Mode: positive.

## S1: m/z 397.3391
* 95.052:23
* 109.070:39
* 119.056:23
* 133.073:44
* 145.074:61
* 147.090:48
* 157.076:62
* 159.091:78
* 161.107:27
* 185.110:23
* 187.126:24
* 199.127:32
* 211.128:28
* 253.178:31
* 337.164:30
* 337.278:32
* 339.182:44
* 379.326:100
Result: Fragments with one fitting formula: 161.107 C10H13N2+, 159.091 C10H11N2+, 157.076 C10H9N2+. RT 5.4 min.

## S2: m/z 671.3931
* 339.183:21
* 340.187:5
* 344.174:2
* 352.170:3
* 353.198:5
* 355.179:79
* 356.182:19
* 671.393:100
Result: Best ion formula, uncertain: C40H56NaO7+. This ion alone may not settle the call. RT 6.2 min.

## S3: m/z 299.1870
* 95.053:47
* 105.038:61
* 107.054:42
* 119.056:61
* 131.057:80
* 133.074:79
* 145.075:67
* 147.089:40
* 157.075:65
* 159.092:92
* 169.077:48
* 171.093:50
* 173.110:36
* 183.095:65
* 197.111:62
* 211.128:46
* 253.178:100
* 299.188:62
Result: Fragments with one fitting formula: 169.077 C11H9N2+, 159.092 C10H11N2+. RT 5.7 min.

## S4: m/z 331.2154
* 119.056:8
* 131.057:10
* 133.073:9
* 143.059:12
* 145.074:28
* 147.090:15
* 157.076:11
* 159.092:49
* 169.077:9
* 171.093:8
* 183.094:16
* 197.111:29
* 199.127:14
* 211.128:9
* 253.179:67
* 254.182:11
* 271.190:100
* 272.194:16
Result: Fragments with one fitting formula: 159.092 C10H11N2+, 157.076 C10H9N2+. RT 6.0 min.

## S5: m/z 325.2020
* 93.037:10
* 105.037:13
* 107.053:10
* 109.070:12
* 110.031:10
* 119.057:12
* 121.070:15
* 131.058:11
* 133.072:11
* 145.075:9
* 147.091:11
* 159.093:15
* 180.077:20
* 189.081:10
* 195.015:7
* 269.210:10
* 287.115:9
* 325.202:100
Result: No annotation. RT 5.5 min.

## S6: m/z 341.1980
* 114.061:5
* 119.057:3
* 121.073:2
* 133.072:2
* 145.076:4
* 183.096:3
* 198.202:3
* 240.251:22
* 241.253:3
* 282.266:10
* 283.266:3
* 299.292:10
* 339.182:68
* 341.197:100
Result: Best ion formula, uncertain: C18H29O6+. May be an in-source fragment. RT 5.5 min.

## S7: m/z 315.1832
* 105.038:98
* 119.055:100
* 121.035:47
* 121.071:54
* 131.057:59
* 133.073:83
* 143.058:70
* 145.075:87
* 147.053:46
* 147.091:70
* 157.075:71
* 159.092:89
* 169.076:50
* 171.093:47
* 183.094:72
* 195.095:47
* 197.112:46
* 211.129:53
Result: Fragments with one fitting formula: 169.076 C11H9N2+, 159.092 C10H11N2+. RT 5.4 min.

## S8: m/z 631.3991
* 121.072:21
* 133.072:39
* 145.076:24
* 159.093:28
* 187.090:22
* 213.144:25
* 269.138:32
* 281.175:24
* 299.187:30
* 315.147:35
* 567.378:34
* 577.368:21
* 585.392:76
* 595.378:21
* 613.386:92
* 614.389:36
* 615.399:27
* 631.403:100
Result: Precursor loses 2 H2O to 595.378, CH2O2 to 585.392, 3 H2O to 577.368. Fragments with one fitting formula: 145.076 C9H9N2+. RT 6.2 min.

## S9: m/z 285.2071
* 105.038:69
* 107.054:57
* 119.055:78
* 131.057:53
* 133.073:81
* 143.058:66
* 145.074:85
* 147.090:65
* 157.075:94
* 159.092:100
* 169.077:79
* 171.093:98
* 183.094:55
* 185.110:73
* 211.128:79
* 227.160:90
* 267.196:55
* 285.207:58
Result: Precursor loses H2O to 267.196. Fragments with one fitting formula: 159.092 C10H11N2+. RT 5.5 min.

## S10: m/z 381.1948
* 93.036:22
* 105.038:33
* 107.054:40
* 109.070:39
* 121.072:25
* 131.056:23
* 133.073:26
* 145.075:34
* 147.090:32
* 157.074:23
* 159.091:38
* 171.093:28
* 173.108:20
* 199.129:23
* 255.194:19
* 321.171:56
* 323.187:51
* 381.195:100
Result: Fragments with one fitting formula: 173.108 C11H13N2+. RT 5.8 min.

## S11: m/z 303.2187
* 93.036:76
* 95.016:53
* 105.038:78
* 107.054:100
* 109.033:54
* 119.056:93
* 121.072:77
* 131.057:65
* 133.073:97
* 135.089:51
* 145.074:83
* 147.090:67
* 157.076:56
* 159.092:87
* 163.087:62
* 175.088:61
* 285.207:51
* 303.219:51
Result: Precursor loses H2O to 285.207. Fragments with one fitting formula: 159.092 C10H11N2+, 157.076 C10H9N2+. RT 5.5 min.

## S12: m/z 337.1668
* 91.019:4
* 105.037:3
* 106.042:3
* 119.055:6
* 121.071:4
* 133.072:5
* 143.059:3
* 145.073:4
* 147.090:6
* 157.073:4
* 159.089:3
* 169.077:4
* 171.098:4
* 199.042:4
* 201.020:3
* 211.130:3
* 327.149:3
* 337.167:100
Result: Best ion formula, uncertain: C19H21N4O2+. This scan alone may not settle the call. RT 5.4 min.

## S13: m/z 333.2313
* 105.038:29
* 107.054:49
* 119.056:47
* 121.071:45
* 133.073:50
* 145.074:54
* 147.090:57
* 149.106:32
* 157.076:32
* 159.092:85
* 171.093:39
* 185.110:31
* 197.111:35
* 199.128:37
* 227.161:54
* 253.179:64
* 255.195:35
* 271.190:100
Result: Fragments with one fitting formula: 159.092 C10H11N2+, 157.076 C10H9N2+. RT 6.0 min.

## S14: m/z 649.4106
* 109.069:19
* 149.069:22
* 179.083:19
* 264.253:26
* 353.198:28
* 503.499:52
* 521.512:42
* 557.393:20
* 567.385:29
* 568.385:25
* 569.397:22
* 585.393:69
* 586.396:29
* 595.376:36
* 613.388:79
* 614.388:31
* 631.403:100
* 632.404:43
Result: Best ion formula, uncertain: C40H57O7+. RT 6.2 min.

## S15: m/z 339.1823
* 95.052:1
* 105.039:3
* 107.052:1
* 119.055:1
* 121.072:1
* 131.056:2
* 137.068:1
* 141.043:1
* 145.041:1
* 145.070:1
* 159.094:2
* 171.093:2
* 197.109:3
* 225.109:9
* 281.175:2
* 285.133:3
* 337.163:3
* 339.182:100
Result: Ion formula C18H27O6+; adduct and structure open. May be an in-source fragment. RT 5.6 min.

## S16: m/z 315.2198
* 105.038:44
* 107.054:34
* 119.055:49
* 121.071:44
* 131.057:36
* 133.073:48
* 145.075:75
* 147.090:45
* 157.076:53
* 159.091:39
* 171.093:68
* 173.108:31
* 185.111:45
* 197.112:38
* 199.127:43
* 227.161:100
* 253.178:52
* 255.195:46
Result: Not annotated. RT 6.0 min.

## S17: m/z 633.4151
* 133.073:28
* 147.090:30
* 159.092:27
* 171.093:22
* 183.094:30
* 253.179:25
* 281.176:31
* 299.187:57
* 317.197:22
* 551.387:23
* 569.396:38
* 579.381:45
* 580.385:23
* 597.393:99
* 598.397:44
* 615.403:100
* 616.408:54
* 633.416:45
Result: Ion formula C40H57O6+; adduct and structure open. This ion alone may not settle the call. RT 5.7 min.

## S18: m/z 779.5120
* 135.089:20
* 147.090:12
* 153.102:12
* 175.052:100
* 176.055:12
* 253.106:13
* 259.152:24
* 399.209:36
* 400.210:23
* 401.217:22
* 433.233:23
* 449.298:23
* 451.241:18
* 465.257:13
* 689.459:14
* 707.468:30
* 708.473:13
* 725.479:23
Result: Precursor loses 3 H2O to 725.479. Fragments with one fitting formula: 153.102 C8H13N2O+. RT 5.4 min.

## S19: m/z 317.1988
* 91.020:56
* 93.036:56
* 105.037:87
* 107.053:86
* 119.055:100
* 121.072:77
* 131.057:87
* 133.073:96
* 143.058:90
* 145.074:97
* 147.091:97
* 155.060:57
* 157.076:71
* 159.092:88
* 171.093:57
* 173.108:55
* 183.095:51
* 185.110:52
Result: Fragments with one fitting formula: 159.092 C10H11N2+, 157.076 C10H9N2+. RT 5.3 min.

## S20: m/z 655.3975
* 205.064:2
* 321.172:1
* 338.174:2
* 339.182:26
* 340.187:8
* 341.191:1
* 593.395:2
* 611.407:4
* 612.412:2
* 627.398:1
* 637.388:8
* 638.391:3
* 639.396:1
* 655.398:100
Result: Likely formula C40H56O6 ([M+Na]+, ion C40H56NaO6+). RT 5.7 min.

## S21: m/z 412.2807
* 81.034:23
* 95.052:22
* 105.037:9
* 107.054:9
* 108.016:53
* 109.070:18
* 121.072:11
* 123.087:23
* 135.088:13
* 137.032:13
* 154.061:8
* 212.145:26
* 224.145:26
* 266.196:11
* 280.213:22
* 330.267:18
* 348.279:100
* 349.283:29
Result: Fragments with one fitting formula: 154.061 C6H8N3O2+. RT 5.5 min.

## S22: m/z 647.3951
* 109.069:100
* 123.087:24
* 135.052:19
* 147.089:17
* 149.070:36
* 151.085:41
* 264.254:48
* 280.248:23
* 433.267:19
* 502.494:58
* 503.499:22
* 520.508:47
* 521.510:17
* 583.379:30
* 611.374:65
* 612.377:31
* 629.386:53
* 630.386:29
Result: Precursor loses 2 H2O to 611.374, CH2O2 + H2O to 583.379. RT 5.8 min.

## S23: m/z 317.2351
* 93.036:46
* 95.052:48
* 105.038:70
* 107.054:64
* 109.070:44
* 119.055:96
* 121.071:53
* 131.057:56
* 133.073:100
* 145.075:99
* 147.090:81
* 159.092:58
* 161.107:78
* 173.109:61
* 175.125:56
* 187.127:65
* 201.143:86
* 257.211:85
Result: Fragments with one fitting formula: 161.107 C10H13N2+, 159.092 C10H11N2+. RT 6.2 min.

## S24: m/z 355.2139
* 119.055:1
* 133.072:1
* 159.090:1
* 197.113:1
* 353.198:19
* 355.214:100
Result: Formula candidates: C20H27N4O2+ 0.24. RT 6.0 min.

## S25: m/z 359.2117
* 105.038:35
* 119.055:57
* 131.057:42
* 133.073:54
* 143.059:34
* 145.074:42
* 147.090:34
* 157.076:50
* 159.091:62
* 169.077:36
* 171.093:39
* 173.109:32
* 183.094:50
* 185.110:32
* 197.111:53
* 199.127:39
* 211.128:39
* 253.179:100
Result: Fragments with one fitting formula: 159.091 C10H11N2+, 157.076 C10H9N2+. RT 5.6 min.

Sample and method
Species: Sarcophyton glaucum
MS platform: maXis
Preparation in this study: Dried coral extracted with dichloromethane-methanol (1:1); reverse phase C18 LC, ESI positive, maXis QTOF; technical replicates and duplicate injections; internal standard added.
Sample metadata: strain: S. glaucum clade F; latitude and longitude as deposited: 7.70 N, 134.56 E; method: C18 reverse phase, ESI positive, maXis; extract: dichloromethane-methanol (1:1); material: soft coral crude extract
Project: Sarcophyton coral samples from Palau
MassIVE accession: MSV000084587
